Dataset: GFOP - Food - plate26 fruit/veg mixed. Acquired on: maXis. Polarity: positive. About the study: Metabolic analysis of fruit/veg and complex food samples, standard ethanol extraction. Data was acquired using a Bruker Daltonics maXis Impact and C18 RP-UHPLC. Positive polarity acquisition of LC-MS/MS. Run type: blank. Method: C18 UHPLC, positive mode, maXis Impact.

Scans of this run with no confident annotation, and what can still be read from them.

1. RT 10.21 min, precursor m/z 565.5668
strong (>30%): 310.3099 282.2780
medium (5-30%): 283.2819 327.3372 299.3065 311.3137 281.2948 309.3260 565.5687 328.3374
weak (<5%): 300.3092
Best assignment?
[M+H]+ of C36H72N2O2; a weak lead is N-[2-(hexadecanoylamino)ethyl]octadecanamide, CCCCCCCCCCCCCCCCCC(=O)NCCNC(=O)CCCCCCCCCCCCCCC or something close to it. Estimated probability 0.52.
Candidates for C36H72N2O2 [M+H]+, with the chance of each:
  43% N-[2-(hexadecanoylamino)ethyl]octadecanamide, CCCCCCCCCCCCCCCCCC(=O)NCCNC(=O)CCCCCCCCCCCCCCC
  57% none of these
Peak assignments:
  281.2948 = C18H37N2+
  282.2780 = C18H36NO+
  299.3065 = C18H39N2O+
  309.3260 = C20H41N2+
  310.3099 = C20H40NO+
  327.3372 = C20H43N2O+
  565.5687 = C36H73N2O2+ precursor

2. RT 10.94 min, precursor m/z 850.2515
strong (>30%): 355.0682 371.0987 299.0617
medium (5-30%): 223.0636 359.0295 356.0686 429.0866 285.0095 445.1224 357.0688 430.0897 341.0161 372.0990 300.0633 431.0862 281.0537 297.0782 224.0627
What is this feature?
Reads as siloxane background ion. Estimated probability 0.95.

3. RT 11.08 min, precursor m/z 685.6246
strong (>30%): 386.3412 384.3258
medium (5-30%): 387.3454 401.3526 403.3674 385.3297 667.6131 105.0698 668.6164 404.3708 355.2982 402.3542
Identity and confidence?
Best ion formula, uncertain: C44H81N2O3+. Estimated probability 0.59.
Candidates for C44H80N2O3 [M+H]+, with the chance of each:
  26% CCCCCCCCCCCCCCCCCC(=O)NCc1cccc(CNC(=O)CCCCCCCCCCC(O)CCCCCC)c1
  74% none of these
Peak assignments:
  105.0698 = C8H9+
  384.3258 = C26H42NO+
  386.3412 = C26H44NO+
  401.3526 = C26H45N2O+
  403.3674 = C26H47N2O+
  667.6131 = C44H79N2O2+ (H2O lost)

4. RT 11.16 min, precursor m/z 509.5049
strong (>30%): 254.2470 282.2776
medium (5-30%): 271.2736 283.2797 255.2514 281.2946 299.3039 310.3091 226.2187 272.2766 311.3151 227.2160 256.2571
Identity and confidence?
[M+H]+ of C32H64N2O2; a weak lead is N-[2-(tetradecanoylamino)ethyl]hexadecanamide, CCCCCCCCCCCCCCCC(=O)NCCNC(=O)CCCCCCCCCCCCC or something close to it. Estimated probability 0.50.
Candidates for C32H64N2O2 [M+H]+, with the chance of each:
  50% N-[2-(tetradecanoylamino)ethyl]hexadecanamide, CCCCCCCCCCCCCCCC(=O)NCCNC(=O)CCCCCCCCCCCCC
  50% none of these
Peak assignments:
  254.2470 = C16H32NO+
  271.2736 = C16H35N2O+
  281.2946 = C18H37N2+
  282.2776 = C18H36NO+
  299.3039 = C18H39N2O+
  310.3091 = C20H40NO+

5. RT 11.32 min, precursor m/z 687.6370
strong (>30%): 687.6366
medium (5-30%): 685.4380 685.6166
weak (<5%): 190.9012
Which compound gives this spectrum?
Composition C42H84N2NaO3+; not identified further. This ion alone may not settle the call.

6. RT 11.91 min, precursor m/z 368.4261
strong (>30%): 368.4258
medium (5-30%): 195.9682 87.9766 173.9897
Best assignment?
Best ion formula, uncertain: C25H54N+. This scan alone may not settle the call.

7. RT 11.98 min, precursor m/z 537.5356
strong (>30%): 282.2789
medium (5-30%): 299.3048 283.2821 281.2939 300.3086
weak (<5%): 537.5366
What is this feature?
[M+H]+ of C34H68N2O2; a weak lead is N-[2-(hexadecanoylamino)ethyl]hexadecanamide, CCCCCCCCCCCCCCCC(=O)NCCNC(=O)CCCCCCCCCCCCCCC or something close to it. Estimated probability 0.68.
Candidates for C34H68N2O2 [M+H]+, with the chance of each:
  68% N-[2-(hexadecanoylamino)ethyl]hexadecanamide, CCCCCCCCCCCCCCCC(=O)NCCNC(=O)CCCCCCCCCCCCCCC
  32% none of these
Peak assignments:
  281.2939 = C18H37N2+
  282.2789 = C18H36NO+
  299.3048 = C18H39N2O+
  537.5366 = C34H69N2O2+ precursor

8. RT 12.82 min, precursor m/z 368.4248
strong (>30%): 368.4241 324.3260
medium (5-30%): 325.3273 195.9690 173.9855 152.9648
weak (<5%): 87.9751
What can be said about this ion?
Best ion formula, uncertain: C25H54N+.

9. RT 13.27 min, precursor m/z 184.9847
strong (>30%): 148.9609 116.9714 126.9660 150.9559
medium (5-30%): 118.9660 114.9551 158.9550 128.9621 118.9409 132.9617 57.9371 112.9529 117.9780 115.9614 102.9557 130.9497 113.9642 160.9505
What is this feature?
Reads as inorganic or metal-containing ion. Estimated probability 0.80.

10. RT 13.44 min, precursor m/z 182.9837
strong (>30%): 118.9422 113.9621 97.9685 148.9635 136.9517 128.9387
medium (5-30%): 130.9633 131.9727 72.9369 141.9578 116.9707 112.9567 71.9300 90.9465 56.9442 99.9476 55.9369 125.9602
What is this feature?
Reads as inorganic or metal-containing ion. Estimated probability 0.80.
